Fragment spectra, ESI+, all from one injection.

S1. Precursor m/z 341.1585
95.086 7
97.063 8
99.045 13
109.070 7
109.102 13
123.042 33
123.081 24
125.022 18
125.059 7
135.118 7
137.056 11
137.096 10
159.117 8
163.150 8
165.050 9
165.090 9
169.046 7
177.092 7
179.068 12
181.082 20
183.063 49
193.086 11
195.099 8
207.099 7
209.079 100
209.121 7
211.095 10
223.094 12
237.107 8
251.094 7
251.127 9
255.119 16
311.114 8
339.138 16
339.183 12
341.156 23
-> Best ion formula, uncertain: C17H25O7+. Confidence 0.56. Retention 12.1 min.
Possible structures for C17H24O7 [M+H]+ (probability): O=Cc1ccc2c(c1)OCCOCCOCCOCCOCCO2, p=17%; other, p=83%
Annotated peaks: m/z 95.086 C7H11+; m/z 99.045 C5H7O2+; m/z 109.102 C8H13+; m/z 125.022 C6H5O3+; m/z 125.059 C7H9O2+; m/z 135.118 C10H15+; m/z 137.096 C9H13O+; m/z 159.117 C12H15+; m/z 165.090 C10H13O2+; m/z 177.092 C11H13O2+; m/z 193.086 C11H13O3+; m/z 207.099 C12H15O3+; m/z 211.095 C11H15O4+; m/z 251.127 C14H19O4+ (loss of C3H6O3); m/z 311.114 C15H19O7+ (loss of C2H6); m/z 341.156 C17H25O7+ (precursor)

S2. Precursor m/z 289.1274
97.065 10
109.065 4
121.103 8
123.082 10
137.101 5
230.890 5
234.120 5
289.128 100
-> [M+Na]+ of C12H18N4O3; best candidate, uncertain: 8-Methoxymethyl-3-isobutyl-1-methylxanthine, COCc1nc2c(=O)n(C)c(=O)n(CC(C)C)c2[nH]1. This scan alone may not settle the call. Confidence 0.59. Retention 12.1 min.
Possible structures for C12H18N4O3 [M+Na]+ (probability): 8-Methoxymethyl-3-isobutyl-1-methylxanthine, COCc1nc2c(=O)n(C)c(=O)n(CC(C)C)c2[nH]1, p=59%; other, p=41%
Annotated peaks: m/z 97.065 C6H9O+; m/z 109.065 C7H9O+; m/z 121.103 C9H13+; m/z 234.120 C10H17N3NaO2+ (loss of C2HNO); m/z 289.128 C12H18N4NaO3+ (precursor)

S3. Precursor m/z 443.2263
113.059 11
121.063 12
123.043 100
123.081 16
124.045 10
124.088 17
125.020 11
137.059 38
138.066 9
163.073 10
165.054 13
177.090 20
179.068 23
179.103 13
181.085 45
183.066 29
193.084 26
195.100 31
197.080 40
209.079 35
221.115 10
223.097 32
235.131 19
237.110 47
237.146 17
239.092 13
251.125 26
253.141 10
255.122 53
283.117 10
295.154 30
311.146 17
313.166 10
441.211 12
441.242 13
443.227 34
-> Best ion formula, uncertain: C20H36NaO9+. This scan alone may not settle the call. Confidence 0.72. Retention 12.2 min.
Annotated peaks: m/z 113.059 C6H9O2+; m/z 121.063 C6H10NaO+; m/z 125.020 C4H6NaO3+; m/z 163.073 C8H12NaO2+; m/z 165.054 C9H9O3+; m/z 179.103 C9H16NaO2+; m/z 223.097 C12H15O4+; m/z 239.092 C12H15O5+; m/z 251.125 C12H20NaO4+; m/z 283.117 C12H20NaO6+; m/z 311.146 C14H24NaO6+; m/z 313.166 C16H25O6+; m/z 443.227 C20H36NaO9+ (precursor)

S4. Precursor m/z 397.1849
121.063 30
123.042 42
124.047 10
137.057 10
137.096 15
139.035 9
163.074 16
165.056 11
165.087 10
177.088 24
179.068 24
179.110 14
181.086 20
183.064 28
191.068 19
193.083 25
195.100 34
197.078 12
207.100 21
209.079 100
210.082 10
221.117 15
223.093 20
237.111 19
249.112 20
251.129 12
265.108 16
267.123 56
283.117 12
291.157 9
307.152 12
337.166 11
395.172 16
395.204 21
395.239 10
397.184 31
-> C18H30NaO8+; most likely C18H30O8 as [M+Na]+. No structure assigned. This scan alone may not settle the call. Confidence 0.81. Retention 12.3 min.
Annotated peaks: m/z 137.096 C9H13O+; m/z 139.035 C5H8NaO3+; m/z 177.088 C9H14NaO2+; m/z 191.068 C9H12NaO3+; m/z 193.083 C9H14NaO3+; m/z 223.093 C10H16NaO4+; m/z 249.112 C12H18NaO4+; m/z 251.129 C14H19O4+; m/z 397.184 C18H30NaO8+ (precursor)

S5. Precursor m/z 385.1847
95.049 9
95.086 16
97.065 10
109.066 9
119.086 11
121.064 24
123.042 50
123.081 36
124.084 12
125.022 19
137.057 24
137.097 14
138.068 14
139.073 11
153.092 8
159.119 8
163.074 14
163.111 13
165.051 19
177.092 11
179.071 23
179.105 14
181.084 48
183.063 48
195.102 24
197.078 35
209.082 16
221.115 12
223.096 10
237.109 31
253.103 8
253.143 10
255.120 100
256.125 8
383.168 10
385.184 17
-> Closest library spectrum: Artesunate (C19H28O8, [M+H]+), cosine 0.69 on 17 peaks; too weak to name it. Neutral losses: C5H8O4 to 253.143. Small ions: 137.097 C9H13O+, 95.086 C7H11+. Retention 11.9 min.

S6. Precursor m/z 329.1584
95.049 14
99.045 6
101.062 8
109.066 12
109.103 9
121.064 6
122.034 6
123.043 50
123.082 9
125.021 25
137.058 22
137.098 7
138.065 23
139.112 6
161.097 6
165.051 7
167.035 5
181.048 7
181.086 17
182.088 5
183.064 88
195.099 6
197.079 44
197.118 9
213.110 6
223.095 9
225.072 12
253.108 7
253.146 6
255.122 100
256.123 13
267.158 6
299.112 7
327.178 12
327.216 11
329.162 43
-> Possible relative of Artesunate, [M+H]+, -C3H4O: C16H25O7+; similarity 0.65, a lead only. Small ions: 137.098 C9H13O+, 109.103 C8H13+, 109.066 C7H9O+. Retention 12.3 min.

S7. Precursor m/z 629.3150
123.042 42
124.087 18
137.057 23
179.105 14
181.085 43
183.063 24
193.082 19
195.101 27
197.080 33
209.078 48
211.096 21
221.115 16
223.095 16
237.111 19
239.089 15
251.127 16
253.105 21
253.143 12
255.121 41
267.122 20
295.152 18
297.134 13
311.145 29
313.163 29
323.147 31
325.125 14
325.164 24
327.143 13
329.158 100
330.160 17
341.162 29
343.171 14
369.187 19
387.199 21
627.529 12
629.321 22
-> Tentative formulas, best first: C29H50NaO13+, score 0.12. Retention 12.0 min.

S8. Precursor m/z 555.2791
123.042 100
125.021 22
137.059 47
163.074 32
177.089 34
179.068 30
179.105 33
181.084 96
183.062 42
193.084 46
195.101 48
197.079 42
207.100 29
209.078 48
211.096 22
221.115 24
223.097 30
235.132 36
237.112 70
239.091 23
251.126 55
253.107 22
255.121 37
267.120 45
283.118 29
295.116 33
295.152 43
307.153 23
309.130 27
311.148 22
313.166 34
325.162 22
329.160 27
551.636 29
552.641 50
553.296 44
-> Tentative formulas, best first: C26H44NaO11+, score 0.08. Retention 12.2 min.

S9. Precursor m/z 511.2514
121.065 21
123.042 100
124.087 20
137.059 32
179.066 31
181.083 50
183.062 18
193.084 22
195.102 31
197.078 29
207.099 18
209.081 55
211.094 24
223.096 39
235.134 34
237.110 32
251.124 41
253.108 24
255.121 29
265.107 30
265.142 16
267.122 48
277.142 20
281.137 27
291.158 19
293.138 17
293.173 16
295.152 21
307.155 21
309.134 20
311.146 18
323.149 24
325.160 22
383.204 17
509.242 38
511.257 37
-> Tentative formulas, best first: C24H40NaO10+, score 0.10. Retention 12.1 min.

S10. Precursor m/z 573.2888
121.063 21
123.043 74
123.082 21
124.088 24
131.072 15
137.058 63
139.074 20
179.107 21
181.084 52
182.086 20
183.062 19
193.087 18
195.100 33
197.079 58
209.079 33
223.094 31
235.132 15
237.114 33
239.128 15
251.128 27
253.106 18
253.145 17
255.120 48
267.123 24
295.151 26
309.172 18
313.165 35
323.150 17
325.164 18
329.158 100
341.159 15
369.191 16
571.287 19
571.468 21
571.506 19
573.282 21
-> Tentative formulas, best first: C32H45O7S+, score 0.15; C26H46NaO12+, score 0.13. Retention 12.0 min.

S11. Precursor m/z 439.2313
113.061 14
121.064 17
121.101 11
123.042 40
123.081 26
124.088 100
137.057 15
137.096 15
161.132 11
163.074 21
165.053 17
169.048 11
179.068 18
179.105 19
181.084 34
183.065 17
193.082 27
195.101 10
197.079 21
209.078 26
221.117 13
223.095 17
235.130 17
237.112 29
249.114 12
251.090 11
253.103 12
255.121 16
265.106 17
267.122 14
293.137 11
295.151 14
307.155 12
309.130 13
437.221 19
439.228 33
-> Tentative formulas, best first: C21H36NaO8+, score 0.19. Small ions: 113.061 C6H9O2+. Retention 11.9 min.

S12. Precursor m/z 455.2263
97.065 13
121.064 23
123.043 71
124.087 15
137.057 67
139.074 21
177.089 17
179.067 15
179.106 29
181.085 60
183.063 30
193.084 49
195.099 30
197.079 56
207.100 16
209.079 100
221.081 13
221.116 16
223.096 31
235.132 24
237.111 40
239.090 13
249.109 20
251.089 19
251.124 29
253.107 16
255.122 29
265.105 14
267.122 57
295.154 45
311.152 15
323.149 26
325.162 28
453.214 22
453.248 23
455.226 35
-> C21H36NaO9+; most likely C21H36O9 as [M+Na]+. No structure assigned. This scan alone may not settle the call. Confidence 0.78. Retention 12.3 min.
Annotated peaks: m/z 97.065 C6H9O+; m/z 221.081 C12H13O4+; m/z 249.109 C12H18NaO4+; m/z 251.089 C11H16NaO5+; m/z 251.124 C12H20NaO4+; m/z 265.105 C12H18NaO5+; m/z 311.152 C16H23O6+; m/z 323.149 C15H24NaO6+; m/z 455.226 C21H36NaO9+ (precursor)

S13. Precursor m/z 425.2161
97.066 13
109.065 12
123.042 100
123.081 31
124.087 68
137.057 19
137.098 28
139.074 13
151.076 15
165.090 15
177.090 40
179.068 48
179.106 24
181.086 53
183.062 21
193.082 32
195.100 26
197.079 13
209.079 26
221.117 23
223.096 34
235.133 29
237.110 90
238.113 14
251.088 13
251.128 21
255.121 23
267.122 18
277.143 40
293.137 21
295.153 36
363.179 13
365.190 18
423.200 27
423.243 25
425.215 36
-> C20H34NaO8+; most likely C20H34O8 as [M+Na]+. No structure assigned. This scan alone may not settle the call. Confidence 0.84. Retention 12.0 min.
Annotated peaks: m/z 97.066 C6H9O+; m/z 109.065 C7H9O+; m/z 137.098 C9H13O+; m/z 151.076 C9H11O2+; m/z 179.106 C11H15O2+; m/z 193.082 C9H14NaO3+; m/z 251.088 C11H16NaO5+; m/z 277.143 C14H22NaO4+; m/z 293.137 C14H22NaO5+; m/z 365.190 C18H30NaO6+ (loss of C2H4O2); m/z 425.215 C20H34NaO8+ (precursor)

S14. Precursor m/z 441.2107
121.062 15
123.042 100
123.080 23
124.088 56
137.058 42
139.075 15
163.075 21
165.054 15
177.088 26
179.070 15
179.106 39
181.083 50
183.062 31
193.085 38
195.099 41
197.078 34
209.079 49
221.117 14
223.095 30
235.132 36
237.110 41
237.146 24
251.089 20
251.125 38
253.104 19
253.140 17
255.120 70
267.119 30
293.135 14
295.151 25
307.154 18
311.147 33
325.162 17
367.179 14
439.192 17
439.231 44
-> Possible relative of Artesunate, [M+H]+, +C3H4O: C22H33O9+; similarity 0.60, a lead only. Retention 12.0 min.

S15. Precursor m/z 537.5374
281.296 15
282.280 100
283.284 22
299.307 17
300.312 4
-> Tentatively N-[2-(hexadecanoylamino)ethyl]hexadecanamide, CCCCCCCCCCCCCCCC(=O)NCCNC(=O)CCCCCCCCCCCCCCC or a related isomer (C34H68N2O2, [M+H]+). Class: Fatty Acyls. Confidence 0.68. Retention 11.8 min.
Possible structures for C34H68N2O2 [M+H]+ (probability): N-[2-(hexadecanoylamino)ethyl]hexadecanamide, CCCCCCCCCCCCCCCC(=O)NCCNC(=O)CCCCCCCCCCCCCCC, p=68%; other, p=32%
Annotated peaks: m/z 281.296 C18H37N2+; m/z 282.280 C18H36NO+; m/z 299.307 C18H39N2O+

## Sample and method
Organism or sample type: Homo sapiens
Acquired on: maXis
Study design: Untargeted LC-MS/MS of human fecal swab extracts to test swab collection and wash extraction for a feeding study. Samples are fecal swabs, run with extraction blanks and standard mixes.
Preparation in this study: Dry fecal swabs extracted with 90% ethanol, resuspended in 50% methanol; internal standards sulfonamides; C18 reverse-phase UHPLC, Bruker maXis Impact HD, positive ESI.
Material: feces (swab extract)
Method: C18 RP-UHPLC, positive ESI, Bruker maXis Impact HD
Extract: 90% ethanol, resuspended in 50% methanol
Dataset: feeding study
Tags: human, fecal, swab wash test
